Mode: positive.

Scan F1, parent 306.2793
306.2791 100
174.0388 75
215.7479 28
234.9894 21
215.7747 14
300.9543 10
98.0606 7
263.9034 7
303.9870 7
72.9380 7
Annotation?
Best ion formula, uncertain: C20H36NO+. This spectrum alone may not be enough to confirm it. Some main peaks are unassigned, so the spectrum may be mixed. The spectrum may be mixed. Eluted at 200 s. CE 40.

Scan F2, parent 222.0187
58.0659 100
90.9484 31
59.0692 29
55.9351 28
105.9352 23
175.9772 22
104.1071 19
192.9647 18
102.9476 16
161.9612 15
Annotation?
Reads as inorganic or metal-containing ion. (p = 0.80) The spectrum may be mixed. Eluted at 202 s. CE 40.

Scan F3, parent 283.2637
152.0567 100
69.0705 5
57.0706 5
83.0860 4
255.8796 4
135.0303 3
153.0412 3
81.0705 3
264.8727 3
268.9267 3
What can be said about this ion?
By mass alone: 69.0705 C5H9+, 57.0706 C4H9+. The spectrum may be mixed. Eluted at 204 s. CE 40.

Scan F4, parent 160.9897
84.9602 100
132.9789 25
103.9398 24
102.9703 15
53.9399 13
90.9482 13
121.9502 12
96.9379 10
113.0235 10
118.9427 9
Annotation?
Reads as inorganic or metal-containing ion. (p = 0.80) The spectrum may be mixed. Eluted at 200 s. CE 40.

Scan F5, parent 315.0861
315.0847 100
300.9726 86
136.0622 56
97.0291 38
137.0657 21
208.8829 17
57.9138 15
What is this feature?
By mass alone: 136.0622 C5H6N5+, 97.0291 C5H5O2+. Eluted at 201 s. CE 40.

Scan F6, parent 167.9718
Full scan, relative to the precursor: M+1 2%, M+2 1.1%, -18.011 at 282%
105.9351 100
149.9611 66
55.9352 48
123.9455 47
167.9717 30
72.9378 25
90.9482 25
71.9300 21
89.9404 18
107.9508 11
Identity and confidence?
Reads as inorganic or metal-containing ion. (p = 0.80). Eluted at 203 s. CE 40.

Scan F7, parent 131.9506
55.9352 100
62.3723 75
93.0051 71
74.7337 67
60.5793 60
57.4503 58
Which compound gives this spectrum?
Reads as inorganic or metal-containing ion. This scan alone may not settle the call. (p = 0.78) The spectrum may be mixed. Eluted at 202 s. CE 40.

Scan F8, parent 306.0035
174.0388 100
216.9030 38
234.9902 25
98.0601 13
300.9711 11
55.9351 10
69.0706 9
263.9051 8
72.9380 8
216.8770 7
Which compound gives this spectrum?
By mass alone: 98.0601 C5H8NO+, 69.0706 C5H9+. The spectrum may be mixed. Eluted at 201 s. CE 40.

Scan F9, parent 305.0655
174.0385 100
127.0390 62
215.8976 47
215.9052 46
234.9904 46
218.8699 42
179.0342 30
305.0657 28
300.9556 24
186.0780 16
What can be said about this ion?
Best ion formula, uncertain: C15H13O7+. This spectrum alone may not be enough to confirm it. Some main peaks are unassigned, so the spectrum may be mixed. The spectrum may be mixed. Eluted at 205 s. CE 40.

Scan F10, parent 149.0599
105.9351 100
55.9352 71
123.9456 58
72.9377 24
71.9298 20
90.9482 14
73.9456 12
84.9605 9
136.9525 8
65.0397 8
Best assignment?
Reads as inorganic or metal-containing ion. (p = 0.80) The spectrum may be mixed. Eluted at 200 s. CE 40.

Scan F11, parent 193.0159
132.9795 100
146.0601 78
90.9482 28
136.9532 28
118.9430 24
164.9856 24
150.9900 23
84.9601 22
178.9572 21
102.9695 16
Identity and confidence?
Reads as inorganic or metal-containing ion. (p = 0.80) The spectrum may be mixed. Eluted at 199 s. CE 40.

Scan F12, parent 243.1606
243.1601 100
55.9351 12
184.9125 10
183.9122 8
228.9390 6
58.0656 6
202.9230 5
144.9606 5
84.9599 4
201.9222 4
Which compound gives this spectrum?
By mass alone: 58.0656 C3H8N+. The spectrum may be mixed. Eluted at 198 s. CE 40.

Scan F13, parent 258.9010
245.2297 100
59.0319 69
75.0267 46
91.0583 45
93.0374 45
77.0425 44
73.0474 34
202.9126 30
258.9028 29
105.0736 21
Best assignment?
Unassigned. The spectrum may be mixed. Eluted at 201 s. CE 40.

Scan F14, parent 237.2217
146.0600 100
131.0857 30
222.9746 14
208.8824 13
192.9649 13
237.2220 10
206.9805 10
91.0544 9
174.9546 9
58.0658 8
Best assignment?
No confident match or formula. The spectrum may be mixed. Eluted at 204 s. CE 40.

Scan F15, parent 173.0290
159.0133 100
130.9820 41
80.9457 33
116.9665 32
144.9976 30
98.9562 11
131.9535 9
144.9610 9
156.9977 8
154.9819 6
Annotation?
Reads as magnesium adduct ion (MgC4H6N4ONa+). (p = 0.83) The spectrum may be mixed. Eluted at 202 s. CE 40.

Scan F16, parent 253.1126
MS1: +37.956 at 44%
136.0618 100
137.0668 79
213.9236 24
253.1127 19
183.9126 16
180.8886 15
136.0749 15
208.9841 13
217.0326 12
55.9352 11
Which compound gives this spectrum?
[M+H]+ of C10H13N5O3; best candidate, uncertain: Deoxyadenosine, Nc1ncnc2c1ncn2C1CC(O)C(CO)O1. The selected precursor is its M+1 isotope peak. (p = 0.51). Eluted at 206 s. CE 40.

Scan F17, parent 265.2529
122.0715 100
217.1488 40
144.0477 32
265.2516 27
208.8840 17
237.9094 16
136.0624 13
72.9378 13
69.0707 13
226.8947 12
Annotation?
Best ion formula, uncertain: C18H33O+. Another ion of the same compound would help confirm this. The spectrum may be mixed. Eluted at 201 s. CE 40.

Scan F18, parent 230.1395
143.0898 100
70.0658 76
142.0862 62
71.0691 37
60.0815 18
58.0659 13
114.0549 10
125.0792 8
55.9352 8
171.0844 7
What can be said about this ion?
By mass alone: 114.0549 C5H8NO2+, 70.0658 C4H8N+, 60.0815 C3H10N+, 58.0659 C3H8N+. The spectrum may be mixed. Eluted at 202 s. CE 40.

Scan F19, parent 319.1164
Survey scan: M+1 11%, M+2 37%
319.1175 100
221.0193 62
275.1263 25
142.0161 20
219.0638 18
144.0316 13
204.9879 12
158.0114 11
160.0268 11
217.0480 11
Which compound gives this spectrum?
Precursor loses CO2 to 275.1263. Eluted at 203 s. CE 40.

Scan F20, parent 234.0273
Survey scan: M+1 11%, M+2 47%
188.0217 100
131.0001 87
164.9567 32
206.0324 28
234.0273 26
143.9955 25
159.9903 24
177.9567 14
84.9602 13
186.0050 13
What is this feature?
Reads as nickel adduct ion (NiC7H14NO4+). (p = 0.63). Eluted at 205 s. CE 40.

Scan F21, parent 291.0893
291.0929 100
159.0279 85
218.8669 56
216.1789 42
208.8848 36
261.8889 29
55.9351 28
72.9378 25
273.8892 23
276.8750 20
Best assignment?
Best ion formula, uncertain: C10H13N5NaO4+. The selected precursor is its M+1 isotope peak. The spectrum may be mixed. Eluted at 203 s. CE 40.

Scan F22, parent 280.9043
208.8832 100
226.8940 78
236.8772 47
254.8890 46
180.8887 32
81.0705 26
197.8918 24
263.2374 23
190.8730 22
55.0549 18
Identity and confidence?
Reads as inorganic or metal-containing ion. (p = 0.80) The spectrum may be mixed. Eluted at 205 s. CE 40.

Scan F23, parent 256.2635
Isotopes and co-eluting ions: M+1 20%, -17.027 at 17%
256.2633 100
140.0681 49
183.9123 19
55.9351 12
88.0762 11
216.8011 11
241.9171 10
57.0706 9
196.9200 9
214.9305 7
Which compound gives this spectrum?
Ion C16H34NO+, likely [M+H]+ of C16H33NO; structure open. Eluted at 200 s. CE 40.

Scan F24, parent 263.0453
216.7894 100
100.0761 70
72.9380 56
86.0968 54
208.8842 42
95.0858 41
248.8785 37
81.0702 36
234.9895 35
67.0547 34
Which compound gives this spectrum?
By mass alone: 100.0761 C5H10NO+, 81.0702 C6H9+, 67.0547 C5H7+. The spectrum may be mixed. Eluted at 198 s. CE 40.

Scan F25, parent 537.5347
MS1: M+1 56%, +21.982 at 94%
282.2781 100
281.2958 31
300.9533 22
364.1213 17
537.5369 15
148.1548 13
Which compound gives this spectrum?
Best ion formula, uncertain: C34H69N2O2+. Eluted at 204 s. CE 40.

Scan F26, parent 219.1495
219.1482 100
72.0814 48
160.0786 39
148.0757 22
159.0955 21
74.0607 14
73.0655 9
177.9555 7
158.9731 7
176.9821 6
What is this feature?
Best ion formula, uncertain: C13H19N2O+. The spectrum may be mixed. Eluted at 206 s. CE 40.

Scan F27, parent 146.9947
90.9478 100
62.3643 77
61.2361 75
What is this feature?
Reads as inorganic or metal-containing ion. This scan alone may not settle the call. (p = 0.78) The spectrum may be mixed. Eluted at 206 s. CE 40.

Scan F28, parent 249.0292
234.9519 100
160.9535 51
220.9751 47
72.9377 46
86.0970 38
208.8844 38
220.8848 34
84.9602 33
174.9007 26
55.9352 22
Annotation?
Reads as inorganic or metal-containing ion. (p = 0.80) The spectrum may be mixed. Eluted at 205 s. CE 40.

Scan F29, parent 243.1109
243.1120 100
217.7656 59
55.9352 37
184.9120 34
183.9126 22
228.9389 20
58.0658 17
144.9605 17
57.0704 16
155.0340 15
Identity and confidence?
Best ion formula, uncertain: C12H16N2NaO2+. Another ion of the same compound would help confirm this. The spectrum may be mixed. Eluted at 199 s. CE 40.

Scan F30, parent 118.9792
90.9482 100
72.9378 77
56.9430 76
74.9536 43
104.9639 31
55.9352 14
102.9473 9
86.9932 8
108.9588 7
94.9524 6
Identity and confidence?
Reads as inorganic or metal-containing ion. (p = 0.80) The spectrum may be mixed. Eluted at 204 s. CE 40.

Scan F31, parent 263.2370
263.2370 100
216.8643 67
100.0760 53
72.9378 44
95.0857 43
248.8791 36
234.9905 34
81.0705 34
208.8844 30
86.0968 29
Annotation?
By mass alone: 95.0857 C7H11+, 81.0705 C6H9+. The spectrum may be mixed. Eluted at 198 s. CE 40.

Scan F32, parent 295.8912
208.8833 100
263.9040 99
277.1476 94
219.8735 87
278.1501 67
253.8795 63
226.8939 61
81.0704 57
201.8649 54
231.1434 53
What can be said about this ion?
Reads as inorganic or metal-containing ion. (p = 0.65) The spectrum may be mixed. Eluted at 200 s. CE 40.

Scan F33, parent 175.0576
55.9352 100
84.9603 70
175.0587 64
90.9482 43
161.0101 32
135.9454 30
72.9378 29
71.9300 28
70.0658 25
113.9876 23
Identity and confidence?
Not annotated. The spectrum may be mixed. Eluted at 199 s. CE 40.

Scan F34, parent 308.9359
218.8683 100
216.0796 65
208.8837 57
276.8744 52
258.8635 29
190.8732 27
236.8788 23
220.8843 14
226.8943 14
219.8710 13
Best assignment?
Reads as inorganic or metal-containing ion. (p = 0.80) The spectrum may be mixed. Eluted at 200 s. CE 40.

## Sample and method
Sample origin: Triticum aestivum
Acquired on: Thermo Q Exactive HF-X Orbitrap
This injection: material: grain; extract: 80% methanol; method: positive polarity, C18; strain: Zhoumai 22; cultivar: ZM22; chromatography: Reversed phase; Thermo Hypersil GOLD C18 (100 x 2.1mm, 1.9um)
Project: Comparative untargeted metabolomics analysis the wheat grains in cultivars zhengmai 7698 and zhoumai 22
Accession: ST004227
